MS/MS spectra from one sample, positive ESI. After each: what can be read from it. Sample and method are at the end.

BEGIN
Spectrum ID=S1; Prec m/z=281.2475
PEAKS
55.0546  67 (C4H7+)
67.0544  36 (C5H7+)
69.0700  77 (C5H9+)
71.0857  20 (C5H11+)
81.0701  86 (C6H9+)
83.0856  79 (C6H11+)
93.0701  44 (C7H9+)
95.0857  77 (C7H11+)
97.0648  20 (C6H9O+)
97.1013  76 (C7H13+)
105.0705  24 (C8H9+)
107.0857  29 (C8H11+)
109.1015  44 (C8H13+)
111.1171  38 (C8H15+)
119.0857  29 (C9H11+)
133.1015  35 (C10H13+)
147.1171  28 (C11H15+)
151.1121  17 (C10H15O+)
161.1330  31
180.8888  21
181.1593  19 (C12H21O+)
208.8829  26
221.2265  17 (C16H29+)
226.8941  100
245.2258  86 (C18H29+)
254.8887  38
256.7828  19
263.2372  55 (C18H31O+)
END
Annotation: Composition C18H33O2+; not identified further. Confidence 1.00. Elutes at 0.4 min. CE 40.

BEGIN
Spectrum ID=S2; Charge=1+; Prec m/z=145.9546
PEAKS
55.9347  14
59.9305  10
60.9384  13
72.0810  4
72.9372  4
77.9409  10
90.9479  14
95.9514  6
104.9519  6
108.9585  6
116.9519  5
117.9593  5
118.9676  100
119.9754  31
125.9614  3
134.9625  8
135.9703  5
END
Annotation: Likely inorganic or metal-containing ion. Confidence 0.80. Elutes at 0.5 min. CE 40.

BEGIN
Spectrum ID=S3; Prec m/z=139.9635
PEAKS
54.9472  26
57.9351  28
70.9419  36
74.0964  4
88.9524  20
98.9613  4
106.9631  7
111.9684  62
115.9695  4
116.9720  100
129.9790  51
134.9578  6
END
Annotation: Likely inorganic or metal-containing ion. Confidence 0.80. Elutes at 0.5 min. CE 40.

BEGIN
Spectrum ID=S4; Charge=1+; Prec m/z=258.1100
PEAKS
60.0811  6 (C3H10N+)
86.0965  17 (C5H12N+)
104.1071  100 (C5H14NO+)
125.0000  23 (C4H6KO2+)
184.0736  14 (C7H15KNO2+)
258.1101  32 (C10H21KNO4+ precursor)
END
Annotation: Ion formula probably C10H21KNO4+. Another ion of the same compound would help confirm this. Confidence 0.86. Elutes at 0.7 min. CE 40.

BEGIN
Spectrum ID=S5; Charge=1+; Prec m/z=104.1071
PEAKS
58.0654  3 (C3H8N+)
60.0811  29 (C3H10N+)
104.1071  100 (C5H14NO+ precursor)
END
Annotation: Composition C5H14NO+; not identified further. Class: Organonitrogen compounds. Possibly formed in the source. Confidence 1.00. Elutes at 0.7 min. CE 40.

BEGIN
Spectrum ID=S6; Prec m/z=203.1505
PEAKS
56.0498  4 (C3H6N+)
60.0811  37 (C3H10N+)
70.0653  80 (C4H8N+)
71.0605  14 (C3H7N2+)
72.0810  4 (C4H10N+)
74.0966  4 (C4H12N+)
88.0871  30 (C3H10N3+)
98.0602  60 (C5H8NO+)
100.0396  5 (C4H6NO2+)
102.0553  3
115.0869  5 (C5H11N2O+)
116.0708  44 (C5H10NO2+)
133.0976  3
144.0658  21
158.0926  6 (C6H12N3O2+)
158.1290  25 (C7H16N3O+)
172.1086  3
203.1507  100 (C8H19N4O2+ precursor)
END
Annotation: [M+H]+ of C8H18N4O2; a weak lead is Symmetric dimethylarginine, CN=C(NC)NCCCC(N)C(=O)O or something close to it. Class: Carboxylic acids and derivatives. Confidence 0.50. The spectrum may be mixed. Elutes at 0.7 min. CE 40.
Ranked candidates for C8H18N4O2 [M+H]+: 0.42 Symmetric dimethylarginine, CN=C(NC)NCCCC(N)C(=O)O | 0.58 not listed

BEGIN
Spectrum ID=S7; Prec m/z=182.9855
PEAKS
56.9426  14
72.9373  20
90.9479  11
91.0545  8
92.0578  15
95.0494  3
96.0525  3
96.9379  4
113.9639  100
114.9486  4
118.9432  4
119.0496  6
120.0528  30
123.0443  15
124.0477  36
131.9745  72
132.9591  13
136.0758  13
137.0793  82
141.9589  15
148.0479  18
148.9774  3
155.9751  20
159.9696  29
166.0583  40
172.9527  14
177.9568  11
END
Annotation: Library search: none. No formula scored well. Precursor loses HCN to 155.9751. Elutes at 0.9 min. CE 40.

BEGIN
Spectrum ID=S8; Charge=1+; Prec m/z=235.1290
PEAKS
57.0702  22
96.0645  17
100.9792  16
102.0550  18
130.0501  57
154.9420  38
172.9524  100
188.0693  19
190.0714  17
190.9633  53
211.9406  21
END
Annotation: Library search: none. No formula scored well. Precursor loses C2H7N to 190.0714. Elutes at 1.2 min. CE 40.

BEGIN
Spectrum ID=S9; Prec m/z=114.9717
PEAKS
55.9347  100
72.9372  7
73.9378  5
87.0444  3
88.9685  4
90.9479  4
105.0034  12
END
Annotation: Likely inorganic or metal-containing ion. Confidence 0.80. Elutes at 1.6 min. CE 40.

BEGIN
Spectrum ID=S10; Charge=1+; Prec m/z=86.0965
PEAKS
53.1482  3
67.2576  4
69.0701  14 (C5H9+)
81.5268  3
86.0965  100 (C5H12N+ precursor)
END
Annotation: Composition C5H12N+; not identified further. Possibly formed in the source. Confidence 0.95. Elutes at 1.6 min. CE 40.

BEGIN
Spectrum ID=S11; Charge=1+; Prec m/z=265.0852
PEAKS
56.0498  31 (C3H6N+)
61.0109  32 (C2H5S+)
87.0265  7 (C4H7S+)
88.0394  66 (C3H6NO2+)
102.0552  6 (C4H8NO2+)
104.0530  59 (C4H10NS+)
111.0555  11 (C5H7N2O+)
122.0715  6
124.0397  7 (C6H6NO2+)
133.0319  46 (C5H9O2S+)
136.0394  6 (C7H6NO2+)
150.0586  100 (C5H12NO2S+)
153.0663  13 (C7H9N2O2+)
154.0502  7 (C7H8NO3+)
157.0612  18 (C6H9N2O3+)
159.0589  26 (C6H11N2OS+)
171.0765  37 (C7H11N2O3+)
182.0450  14 (C8H8NO4+)
187.0544  8 (C7H11N2O2S+)
199.0715  8 (C8H11N2O4+)
205.0645  18 (C7H13N2O3S+)
217.0821  17 (C8H13N2O5+)
219.0798  32 (C8H15N2O3S+)
229.0656  6
230.0478  19 (C9H12NO4S+)
247.0747  15 (C9H15N2O4S+)
247.2424  7
265.0854  30 (C9H17N2O5S+ precursor)
END
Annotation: [M+H]+ of C9H16N2O5S; a weak lead is Asp-Met, CSCCC(NC(=O)C(N)CC(=O)O)C(=O)O or something close to it. Class: Carboxylic acids and derivatives. Confidence 0.62. Elutes at 1.6 min. CE 40.
Ranked candidates for C9H16N2O5S [M+H]+: 0.62 Asp-Met, CSCCC(NC(=O)C(N)CC(=O)O)C(=O)O | 0.38 not listed

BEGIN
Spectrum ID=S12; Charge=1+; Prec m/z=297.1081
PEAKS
70.0290  5 (C3H4NO+)
85.0397  29 (C3H5N2O+)
88.0394  49 (C3H6NO2+)
91.0543  15 (C7H7+)
95.0492  5 (C6H7O+)
107.0492  24 (C7H7O+)
119.0493  30 (C8H7O+)
123.0442  37 (C7H7O2+)
135.0682  5
136.0759  100 (C8H10NO+)
146.0602  14 (C9H8NO+)
147.0441  17 (C9H7O2+)
160.0756  4
165.0549  63 (C9H9O3+)
173.0601  4 (C11H9O2+)
182.0815  84 (C9H12NO3+)
188.0707  6 (C11H10NO2+)
191.0818  7 (C10H11N2O2+)
198.0550  10 (C12H8NO2+)
206.0812  6 (C11H12NO3+)
216.0657  25 (C12H10NO3+)
233.0921  10 (C12H13N2O3+)
234.0760  3
237.0870  19 (C11H13N2O4+)
251.1027  48 (C12H15N2O4+)
262.0709  27 (C13H12NO5+)
279.0973  11 (C13H15N2O5+)
297.1079  21 (C13H17N2O6+ precursor)
END
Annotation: Likely Aspartyltyrosine, NC(CC(=O)O)C(=O)NC(Cc1ccc(O)cc1)C(=O)O or a close isomer (C13H16N2O6, [M+H]+). Class: Carboxylic acids and derivatives. Confidence 0.73. Elutes at 2.2 min. CE 40.
Ranked candidates for C13H16N2O6 [M+H]+: 0.73 Aspartyltyrosine, NC(CC(=O)O)C(=O)NC(Cc1ccc(O)cc1)C(=O)O | 0.04 NC(CC(=O)NC(Cc1ccc(O)cc1)C(=O)O)C(=O)O | 0.23 not listed

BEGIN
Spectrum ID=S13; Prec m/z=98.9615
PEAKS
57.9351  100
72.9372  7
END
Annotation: Likely inorganic or metal-containing ion. Confidence 0.80. The spectrum may be mixed. Elutes at 2.7 min. CE 40.

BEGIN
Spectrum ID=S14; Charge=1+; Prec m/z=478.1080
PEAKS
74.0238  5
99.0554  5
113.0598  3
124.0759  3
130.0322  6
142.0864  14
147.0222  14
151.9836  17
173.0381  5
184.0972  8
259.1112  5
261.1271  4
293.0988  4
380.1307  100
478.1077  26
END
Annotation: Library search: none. No formula scored well. Precursor loses H3PO4 to 380.1307. Elutes at 2.8 min. CE 40.

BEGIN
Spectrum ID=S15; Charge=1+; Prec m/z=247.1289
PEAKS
69.0700  9 (C5H9+)
70.0289  4
85.0397  5 (C3H5N2O+)
86.0965  100 (C5H12N+)
88.0394  60 (C3H6NO2+)
98.0238  4
110.0238  15 (C5H4NO2+)
113.1074  12 (C6H13N2+)
124.0394  3
132.1020  63 (C6H14NO2+)
141.1023  29 (C7H13N2O+)
156.1021  6 (C8H14NO2+)
166.0864  25 (C9H12NO2+)
183.1130  10 (C9H15N2O2+)
184.0970  3
187.1079  22 (C8H15N2O3+)
201.1236  58 (C9H17N2O3+)
212.0919  30 (C10H14NO4+)
229.1183  13 (C10H17N2O4+)
247.1288  26 (C10H19N2O5+ precursor)
END
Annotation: C10H19N2O5+; most likely C10H18N2O5 as [M+H]+. No structure assigned. Class: Carboxylic acids and derivatives. Confidence 0.97. Elutes at 3.1 min. CE 40.
Ranked candidates for C10H18N2O5 [M+H]+: 0.23 Asp-Ile, CCC(C)C(NC(=O)C(N)CC(=O)O)C(=O)O | 0.15 aspartylleucine, CC(C)CC(NC(=O)C(N)CC(=O)O)C(=O)O | 0.62 not listed

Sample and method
Sample origin: Mus musculus
Mass spectrometer: Thermo Q Exactive HF hybrid Orbitrap
Study design: Metabolomics of mouse brown adipose tissue after two days of cold exposure compared with room-temperature controls. The design asks how acute cold changes the brown fat metabolome in wild-type mice.
Sample: treatment: room temperature control 23 C; time: 2 days; method: positive mode, BEH C18; genotype: wild type; material: brown adipose tissue
Dataset: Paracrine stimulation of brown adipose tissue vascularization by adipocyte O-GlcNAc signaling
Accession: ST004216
